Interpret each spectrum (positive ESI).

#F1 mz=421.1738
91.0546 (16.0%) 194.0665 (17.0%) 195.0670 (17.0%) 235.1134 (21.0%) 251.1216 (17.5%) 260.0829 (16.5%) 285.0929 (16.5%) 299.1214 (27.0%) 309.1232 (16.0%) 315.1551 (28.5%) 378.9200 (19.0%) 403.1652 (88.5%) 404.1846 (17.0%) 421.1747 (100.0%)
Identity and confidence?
Ion formula C24H25N2O5+; adduct and structure open. A better scan would help confirm this. Eluted at 3.1 min.

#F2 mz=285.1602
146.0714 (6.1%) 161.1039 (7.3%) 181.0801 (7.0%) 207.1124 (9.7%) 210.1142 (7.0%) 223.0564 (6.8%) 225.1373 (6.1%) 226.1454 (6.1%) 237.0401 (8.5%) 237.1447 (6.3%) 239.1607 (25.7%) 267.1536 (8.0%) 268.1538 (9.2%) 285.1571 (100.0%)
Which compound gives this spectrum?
Ion formula probably C17H21N2O2+. Eluted at 3.4 min.

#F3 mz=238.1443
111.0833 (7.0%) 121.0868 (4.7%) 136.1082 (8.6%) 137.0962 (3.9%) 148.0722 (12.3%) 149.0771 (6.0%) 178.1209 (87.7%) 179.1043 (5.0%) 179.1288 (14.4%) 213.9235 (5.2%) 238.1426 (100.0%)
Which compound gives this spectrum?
C13H20NO3+; most likely C13H19NO3 as [M+H]+. No structure assigned. (p = 0.82). Eluted at 3.4 min.
Assigned peaks: m/z 238.1426 C13H20NO3+ (precursor) | m/z 179.1288 C11H17NO+• | m/z 178.1209 C11H16NO+ | m/z 137.0962 C9H13O+ | m/z 121.0868 C5H13O3+

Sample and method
Species named by the depositors: Homo sapiens
MS platform: maXis
Study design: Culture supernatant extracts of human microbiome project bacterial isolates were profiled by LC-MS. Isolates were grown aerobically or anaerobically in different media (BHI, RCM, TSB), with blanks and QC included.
This injection: material: culture supernatant; strain: Klebsiella oxytoca MIT 10-5250; extract: SPE, 100% methanol elution; setting: aerobic; method: C18 reverse phase, positive ESI, maXis Impact HD; medium: brain heart infusion broth
Data set: HMP cultures full set
